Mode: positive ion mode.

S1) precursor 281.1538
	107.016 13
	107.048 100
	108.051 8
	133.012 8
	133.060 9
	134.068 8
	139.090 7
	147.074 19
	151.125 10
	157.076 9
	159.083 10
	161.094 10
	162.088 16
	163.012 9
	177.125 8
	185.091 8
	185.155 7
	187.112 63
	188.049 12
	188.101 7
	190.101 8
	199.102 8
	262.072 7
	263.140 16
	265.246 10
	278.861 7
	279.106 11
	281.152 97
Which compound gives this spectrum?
Tentative composition C19H21O2+. This scan alone may not settle the call. Retention time: 3.1 min.
Assigned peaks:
- 281.152 C19H21O2+ (precursor)
- 263.140 C19H19O+ (loss of H2O)
- 187.112 C13H15O+ (loss of C6H6O)
- 107.048 C7H7O+

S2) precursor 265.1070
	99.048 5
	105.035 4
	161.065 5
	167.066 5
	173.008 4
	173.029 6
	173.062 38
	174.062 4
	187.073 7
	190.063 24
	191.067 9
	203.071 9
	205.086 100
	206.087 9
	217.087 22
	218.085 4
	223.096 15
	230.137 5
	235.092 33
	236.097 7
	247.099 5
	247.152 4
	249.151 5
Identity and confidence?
Composition C14H17O5+; not identified further. This scan alone may not settle the call. Retention time: 3.0 min.
Assigned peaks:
- 247.099 C14H15O4+ (loss of H2O)
- 223.096 C12H15O4+ (loss of C2H2O)
- 217.087 C13H13O3+ (loss of CH4O2)
- 205.086 C12H13O3+ (loss of C2H4O2)
- 203.071 C12H11O3+ (loss of C2H6O2)
- 173.062 C11H9O2+ (loss of C3H8O3)
- 105.035 C7H5O+

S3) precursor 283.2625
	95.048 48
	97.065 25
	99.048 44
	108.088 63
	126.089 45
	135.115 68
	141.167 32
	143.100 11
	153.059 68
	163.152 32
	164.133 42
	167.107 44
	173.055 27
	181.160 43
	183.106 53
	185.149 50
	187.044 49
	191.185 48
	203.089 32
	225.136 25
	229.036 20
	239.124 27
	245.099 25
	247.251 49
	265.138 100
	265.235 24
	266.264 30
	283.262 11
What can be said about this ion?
Tentative composition C18H35O2+. This scan alone may not settle the call. Much of the strong signal is not assigned to this ion. Retention time: 3.0 min.

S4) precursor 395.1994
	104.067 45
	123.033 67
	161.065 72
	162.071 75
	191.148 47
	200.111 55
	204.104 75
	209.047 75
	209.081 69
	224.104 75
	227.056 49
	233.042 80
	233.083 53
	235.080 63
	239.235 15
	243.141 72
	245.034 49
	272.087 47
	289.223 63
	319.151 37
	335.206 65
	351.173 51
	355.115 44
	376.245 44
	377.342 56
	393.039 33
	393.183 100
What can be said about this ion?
Composition C19H32NaO7+; not identified further. Another ion of the same compound would help confirm this. Retention time: 3.1 min.

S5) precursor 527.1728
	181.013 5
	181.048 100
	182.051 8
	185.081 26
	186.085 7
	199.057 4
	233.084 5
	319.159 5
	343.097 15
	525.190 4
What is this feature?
Ion C24H31O13+, likely [M+H]+ of C24H30O13; structure open. This scan alone may not settle the call. Retention time: 3.3 min.
Structure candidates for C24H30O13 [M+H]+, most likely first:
- COc1cc(C(=O)OCC2OC(Oc3cc(OC)c(OC)c(OC)c3)C(O)C(O)C2O)cc(OC)c1O (15%)
- something else (85%)
Assigned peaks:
- 185.081 C9H13O4+
- 181.048 C9H9O4+
- 181.013 C8H5O5+

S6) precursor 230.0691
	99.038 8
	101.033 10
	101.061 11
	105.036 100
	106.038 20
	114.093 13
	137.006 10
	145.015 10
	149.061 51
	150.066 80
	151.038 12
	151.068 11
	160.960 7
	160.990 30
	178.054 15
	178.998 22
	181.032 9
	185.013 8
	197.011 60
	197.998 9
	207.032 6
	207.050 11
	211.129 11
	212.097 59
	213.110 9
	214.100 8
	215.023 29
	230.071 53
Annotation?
Fragments with one fitting formula: 114.093 C6H12NO+, 101.061 C5H9O2+, 101.033 C3H5N2O2+. Retention time: 3.3 min.

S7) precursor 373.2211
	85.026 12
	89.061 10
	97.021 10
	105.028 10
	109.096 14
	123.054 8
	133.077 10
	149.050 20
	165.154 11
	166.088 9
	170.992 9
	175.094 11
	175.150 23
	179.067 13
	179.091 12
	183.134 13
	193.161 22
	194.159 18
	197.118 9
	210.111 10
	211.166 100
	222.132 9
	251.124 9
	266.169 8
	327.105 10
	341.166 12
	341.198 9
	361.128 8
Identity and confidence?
Ion C19H33O7+, likely [M+H]+ of C19H32O7; structure open. Much of the strong signal is not assigned to this ion. Retention time: 3.1 min.

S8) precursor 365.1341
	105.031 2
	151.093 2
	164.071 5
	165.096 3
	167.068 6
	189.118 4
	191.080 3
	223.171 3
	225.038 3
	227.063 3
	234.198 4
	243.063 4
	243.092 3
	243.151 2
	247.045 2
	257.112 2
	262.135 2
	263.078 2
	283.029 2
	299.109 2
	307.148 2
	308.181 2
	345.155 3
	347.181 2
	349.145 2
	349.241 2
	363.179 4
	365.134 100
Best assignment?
Tentative composition C20H22NaO5+. Another ion of the same compound would help confirm this. Retention time: 3.1 min.

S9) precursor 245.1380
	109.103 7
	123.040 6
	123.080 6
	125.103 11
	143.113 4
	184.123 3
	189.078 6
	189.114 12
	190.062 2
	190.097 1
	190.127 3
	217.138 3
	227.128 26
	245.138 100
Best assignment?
Composition C12H21O5+; not identified further. This scan alone may not settle the call. Retention time: 3.0 min.
Assigned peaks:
- 245.138 C12H21O5+ (precursor)
- 227.128 C12H19O4+ (loss of H2O)
- 189.114 C9H17O4+ (loss of C3H4O)
- 189.078 C8H13O5+ (loss of C4H8)
- 123.080 C8H11O+
- 109.103 C8H13+

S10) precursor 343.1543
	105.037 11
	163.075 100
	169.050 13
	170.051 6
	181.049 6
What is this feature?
[M+H]+ of C20H22O5, probably Di(propylene glycol) dibenzoate, CC(COCC(C)OC(=O)c1ccccc1)OC(=O)c1ccccc1. Retention time: 3.2 min.
Structure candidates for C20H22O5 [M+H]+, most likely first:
- Di(propylene glycol) dibenzoate, CC(COCC(C)OC(=O)c1ccccc1)OC(=O)c1ccccc1 (83%)
- 2-(2-benzoyloxypropoxy)propyl benzoate, CC(COC(=O)c1ccccc1)OCC(C)OC(=O)c1ccccc1 (6%)
- something else (11%)
Assigned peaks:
- 181.049 C9H9O4+
- 169.050 C8H9O4+
- 163.075 C10H11O2+

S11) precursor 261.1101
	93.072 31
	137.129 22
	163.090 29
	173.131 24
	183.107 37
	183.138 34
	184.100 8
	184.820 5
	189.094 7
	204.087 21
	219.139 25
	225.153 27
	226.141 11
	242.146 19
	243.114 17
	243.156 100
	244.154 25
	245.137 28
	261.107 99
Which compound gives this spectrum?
Tentative composition C13H18NaO4+. Another ion of the same compound would help confirm this. Much of the strong signal is not assigned to this ion. Retention time: 3.2 min.

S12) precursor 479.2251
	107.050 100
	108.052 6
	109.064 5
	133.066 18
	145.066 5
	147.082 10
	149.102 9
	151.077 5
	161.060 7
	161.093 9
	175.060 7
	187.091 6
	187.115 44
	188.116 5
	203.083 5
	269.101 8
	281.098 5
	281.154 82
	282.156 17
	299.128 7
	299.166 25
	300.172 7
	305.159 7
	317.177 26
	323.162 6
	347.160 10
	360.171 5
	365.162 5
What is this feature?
[M+H]+ of C25H34O9; a weak lead is OCC1OC(OC(CCc2ccc(O)cc2)CC(O)CCc2ccc(O)cc2)C(O)C(O)C1O or something close to it. Class: Diarylheptanoids. Retention time: 3.1 min.
Structure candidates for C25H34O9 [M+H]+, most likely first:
- OCC1OC(OC(CCc2ccc(O)cc2)CC(O)CCc2ccc(O)cc2)C(O)C(O)C1O (32%)
- OCC1OC(OC(CCc2ccc(O)cc2)C(O)CCCc2ccc(O)cc2)C(O)C(O)C1O (4%)
- something else (64%)
Assigned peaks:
- 365.162 C19H25O7+
- 317.177 C19H25O4+
- 305.159 C14H25O7+
- 299.166 C19H23O3+
- 299.128 C18H19O4+
- 281.154 C19H21O2+
- 269.101 C13H17O6+
- 175.060 C7H11O5+
- 161.060 C10H9O2+
- 151.077 C9H11O2+
- 147.082 C10H11O+
- 145.066 C10H9O+
- 133.066 C9H9O+
- 109.064 C7H9O+
- 107.050 C7H7O+

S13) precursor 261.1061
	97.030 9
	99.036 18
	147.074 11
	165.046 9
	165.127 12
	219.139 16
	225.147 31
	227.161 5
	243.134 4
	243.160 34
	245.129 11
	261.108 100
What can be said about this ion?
Tentative composition C13H18NaO4+. Another ion of the same compound would help confirm this. Retention time: 3.2 min.

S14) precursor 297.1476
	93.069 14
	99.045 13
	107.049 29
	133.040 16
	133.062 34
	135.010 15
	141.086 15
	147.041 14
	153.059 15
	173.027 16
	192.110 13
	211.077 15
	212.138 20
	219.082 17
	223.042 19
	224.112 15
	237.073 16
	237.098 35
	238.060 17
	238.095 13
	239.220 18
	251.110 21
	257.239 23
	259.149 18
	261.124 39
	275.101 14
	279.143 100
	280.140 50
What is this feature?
Tentative composition C19H21O3+. Much of the strong signal is not assigned to this ion. Retention time: 3.2 min.

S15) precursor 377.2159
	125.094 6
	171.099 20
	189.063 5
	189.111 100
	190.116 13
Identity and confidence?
[2M+H]+ of C9H16O4; best candidate, uncertain: Azelaic acid, O=C(O)CCCCCCCC(=O)O. Another ion of the same compound would help confirm this. Retention time: 3.1 min.
Assigned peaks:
- 189.111 C9H17O4+

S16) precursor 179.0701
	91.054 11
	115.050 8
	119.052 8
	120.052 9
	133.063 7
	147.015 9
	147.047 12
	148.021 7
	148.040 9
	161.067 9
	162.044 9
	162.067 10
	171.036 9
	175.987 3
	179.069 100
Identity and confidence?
Ion C10H11O3+, likely [M+H]+ of C10H10O3; structure open. Retention time: 3.0 min.

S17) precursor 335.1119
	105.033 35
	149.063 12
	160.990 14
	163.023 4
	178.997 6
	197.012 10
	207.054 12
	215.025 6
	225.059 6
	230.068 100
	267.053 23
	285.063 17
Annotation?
Likely metal adduct ion. Retention time: 3.3 min.

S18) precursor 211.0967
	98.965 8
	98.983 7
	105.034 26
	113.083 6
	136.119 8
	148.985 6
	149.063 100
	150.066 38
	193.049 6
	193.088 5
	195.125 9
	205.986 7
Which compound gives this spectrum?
Composition C11H15O4+; not identified further. This scan alone may not settle the call. Much of the strong signal is not assigned to this ion. Retention time: 3.2 min.

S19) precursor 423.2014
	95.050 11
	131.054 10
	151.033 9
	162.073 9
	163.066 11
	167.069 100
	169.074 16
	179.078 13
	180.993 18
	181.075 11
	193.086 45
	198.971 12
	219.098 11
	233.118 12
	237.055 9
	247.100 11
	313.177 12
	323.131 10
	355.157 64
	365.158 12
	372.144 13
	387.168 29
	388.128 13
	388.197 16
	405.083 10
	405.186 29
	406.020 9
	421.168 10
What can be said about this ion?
Tentative composition C22H31O8+. Retention time: 3.0 min.
Structure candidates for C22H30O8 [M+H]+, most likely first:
- 5,5'-Dimethoxysecoisolariciresinol, COc1cc(CC(CO)C(CO)Cc2cc(OC)c(O)c(OC)c2)cc(OC)c1O (38%)
- something else (62%)
Assigned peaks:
- 365.158 C19H25O7+ (loss of C3H6O)
- 355.157 C21H23O5+ (loss of CH8O3)
- 323.131 C20H19O4+
- 313.177 C20H25O3+
- 233.118 C14H17O3+
- 193.086 C11H13O3+
- 167.069 C9H11O3+
- 95.050 C6H7O+

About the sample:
Organism or sample type: Homo sapiens
Mass spectrometer: maXis
Clinical group: deceased
Material: skin swab
Extract: 80% methanol
Treatment: decomposition of donor body outdoors
Method: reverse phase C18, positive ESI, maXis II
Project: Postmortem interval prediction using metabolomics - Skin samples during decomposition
